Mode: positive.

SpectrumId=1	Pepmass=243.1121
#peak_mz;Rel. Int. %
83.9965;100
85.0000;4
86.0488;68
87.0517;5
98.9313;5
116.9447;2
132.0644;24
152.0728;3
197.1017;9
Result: Tentative formulas, best first: C14H15N2O2+ (44% of fragment height). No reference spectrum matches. Retention 151 s.

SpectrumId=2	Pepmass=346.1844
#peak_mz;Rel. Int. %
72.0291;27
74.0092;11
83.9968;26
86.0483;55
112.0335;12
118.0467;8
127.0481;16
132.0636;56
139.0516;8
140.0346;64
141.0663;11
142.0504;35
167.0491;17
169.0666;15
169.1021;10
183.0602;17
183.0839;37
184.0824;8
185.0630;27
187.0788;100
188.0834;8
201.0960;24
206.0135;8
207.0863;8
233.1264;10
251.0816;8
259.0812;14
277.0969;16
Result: Low-mass fragments fit 169.1021 C13H13+, 140.0346 C6H6NO3+. No formula scored well. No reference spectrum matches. Retention 153 s.

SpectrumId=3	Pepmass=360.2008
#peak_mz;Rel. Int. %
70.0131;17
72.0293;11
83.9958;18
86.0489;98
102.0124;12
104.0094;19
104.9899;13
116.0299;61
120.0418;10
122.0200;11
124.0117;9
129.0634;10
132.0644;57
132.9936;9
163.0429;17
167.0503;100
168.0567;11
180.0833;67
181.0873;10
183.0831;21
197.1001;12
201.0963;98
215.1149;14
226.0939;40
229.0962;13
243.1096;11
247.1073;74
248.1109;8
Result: Low-mass fragments fit 132.0644 C5H10NO3+. No formula scored well. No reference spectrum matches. Retention 157 s.

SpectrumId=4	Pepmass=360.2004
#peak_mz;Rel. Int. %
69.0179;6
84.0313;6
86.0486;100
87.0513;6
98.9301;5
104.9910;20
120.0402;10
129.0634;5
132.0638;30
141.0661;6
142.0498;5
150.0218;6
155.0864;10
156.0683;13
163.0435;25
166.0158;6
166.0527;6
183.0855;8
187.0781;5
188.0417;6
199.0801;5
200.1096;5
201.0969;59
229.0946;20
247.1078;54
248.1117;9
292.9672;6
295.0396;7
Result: Low-mass fragments fit 155.0864 C12H11+, 142.0498 C6H8NO3+. No formula scored well. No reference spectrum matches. Retention 167 s.

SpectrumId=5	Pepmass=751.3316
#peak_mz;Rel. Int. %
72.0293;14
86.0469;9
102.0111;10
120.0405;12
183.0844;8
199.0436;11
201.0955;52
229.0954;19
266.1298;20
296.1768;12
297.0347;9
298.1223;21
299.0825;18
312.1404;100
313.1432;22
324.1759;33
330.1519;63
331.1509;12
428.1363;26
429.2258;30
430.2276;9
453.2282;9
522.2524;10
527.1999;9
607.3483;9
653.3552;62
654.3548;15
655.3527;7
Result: Mass differences fit H3PO4 to 653.3552. No formula scored well. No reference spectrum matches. Retention 181 s.

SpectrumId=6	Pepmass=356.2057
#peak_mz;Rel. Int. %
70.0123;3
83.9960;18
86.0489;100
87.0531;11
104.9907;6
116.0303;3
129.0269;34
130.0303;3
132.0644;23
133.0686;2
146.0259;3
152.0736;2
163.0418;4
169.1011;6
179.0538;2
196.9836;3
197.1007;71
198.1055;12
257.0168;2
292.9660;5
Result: Low-mass fragments fit 169.1011 C13H13+, 132.0644 C5H10NO3+. No formula scored well. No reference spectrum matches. Retention 188 s.

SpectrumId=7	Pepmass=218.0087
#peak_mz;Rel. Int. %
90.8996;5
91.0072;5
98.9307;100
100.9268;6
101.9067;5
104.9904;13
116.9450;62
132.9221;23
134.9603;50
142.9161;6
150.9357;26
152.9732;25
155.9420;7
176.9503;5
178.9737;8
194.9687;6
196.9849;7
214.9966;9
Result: Likely inorganic or metal-containing ion. Estimated probability 0.80. Retention 201 s.

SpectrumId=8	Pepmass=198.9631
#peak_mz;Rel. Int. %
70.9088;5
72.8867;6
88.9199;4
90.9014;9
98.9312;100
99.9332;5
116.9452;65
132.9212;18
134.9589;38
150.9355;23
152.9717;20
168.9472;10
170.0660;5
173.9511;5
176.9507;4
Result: Likely inorganic or metal-containing ion. Estimated probability 0.80. Retention 212 s.

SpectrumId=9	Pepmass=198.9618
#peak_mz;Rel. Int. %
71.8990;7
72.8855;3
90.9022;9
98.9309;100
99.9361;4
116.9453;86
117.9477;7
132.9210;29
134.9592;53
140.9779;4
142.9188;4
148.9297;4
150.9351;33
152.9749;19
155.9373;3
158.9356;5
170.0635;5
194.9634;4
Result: Likely inorganic or metal-containing ion. Estimated probability 0.80. Retention 214 s.

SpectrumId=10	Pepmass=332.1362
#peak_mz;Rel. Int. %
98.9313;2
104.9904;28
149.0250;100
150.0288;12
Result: Ion formula probably C14H22NO8+. Estimated probability 0.51. Retention 215 s.

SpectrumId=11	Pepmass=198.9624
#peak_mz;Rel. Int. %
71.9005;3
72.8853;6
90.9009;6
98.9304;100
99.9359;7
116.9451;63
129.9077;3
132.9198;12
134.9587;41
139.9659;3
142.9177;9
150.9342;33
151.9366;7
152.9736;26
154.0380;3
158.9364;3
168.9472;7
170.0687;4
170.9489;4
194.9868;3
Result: Likely inorganic or metal-containing ion. Estimated probability 0.80. Retention 215 s.

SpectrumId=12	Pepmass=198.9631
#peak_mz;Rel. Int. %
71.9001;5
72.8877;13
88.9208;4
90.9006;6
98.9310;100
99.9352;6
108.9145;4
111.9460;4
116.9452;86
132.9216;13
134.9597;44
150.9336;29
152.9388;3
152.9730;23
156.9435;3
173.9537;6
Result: Likely inorganic or metal-containing ion. Estimated probability 0.80. Retention 218 s.

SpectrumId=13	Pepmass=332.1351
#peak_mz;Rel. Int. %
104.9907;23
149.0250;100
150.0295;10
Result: Ion formula probably C14H22NO8+. Estimated probability 0.51. Retention 223 s.

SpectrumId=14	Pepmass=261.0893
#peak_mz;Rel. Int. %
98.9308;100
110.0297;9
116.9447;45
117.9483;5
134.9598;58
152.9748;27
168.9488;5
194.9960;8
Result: Likely inorganic or metal-containing ion. Estimated probability 0.80. Retention 231 s.

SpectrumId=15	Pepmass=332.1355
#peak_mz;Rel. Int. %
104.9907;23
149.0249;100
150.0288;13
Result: Ion formula probably C14H22NO8+. Estimated probability 0.51. Retention 243 s.

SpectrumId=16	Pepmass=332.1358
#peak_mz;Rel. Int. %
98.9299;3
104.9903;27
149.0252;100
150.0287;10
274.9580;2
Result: Ion formula probably C14H22NO8+. Estimated probability 0.51. Retention 247 s.

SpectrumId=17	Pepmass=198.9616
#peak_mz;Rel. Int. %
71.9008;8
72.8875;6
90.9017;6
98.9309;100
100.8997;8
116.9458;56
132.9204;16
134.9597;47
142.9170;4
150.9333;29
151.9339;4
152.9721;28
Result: Likely inorganic or metal-containing ion. Estimated probability 0.80. Retention 251 s.

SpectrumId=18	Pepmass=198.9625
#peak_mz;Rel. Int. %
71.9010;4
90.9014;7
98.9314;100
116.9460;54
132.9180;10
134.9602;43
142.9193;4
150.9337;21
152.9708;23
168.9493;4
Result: Likely inorganic or metal-containing ion. Estimated probability 0.80. Retention 255 s.

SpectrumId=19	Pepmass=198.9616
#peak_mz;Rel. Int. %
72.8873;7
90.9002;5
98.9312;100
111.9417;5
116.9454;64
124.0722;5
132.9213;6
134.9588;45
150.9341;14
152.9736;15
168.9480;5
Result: Likely inorganic or metal-containing ion. Estimated probability 0.80. Retention 258 s.

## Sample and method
Sample origin: Photobacterium galatheae
MS platform: impact HD
Preparation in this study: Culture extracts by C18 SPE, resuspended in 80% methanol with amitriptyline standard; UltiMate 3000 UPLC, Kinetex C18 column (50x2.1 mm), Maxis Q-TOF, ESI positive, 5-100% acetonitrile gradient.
Run details: setting: growth temperature 28 C; strain: DSM 100496; extract: water; medium: DSMZ medium 1
Data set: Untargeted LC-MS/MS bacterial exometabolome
Tags: Natural products
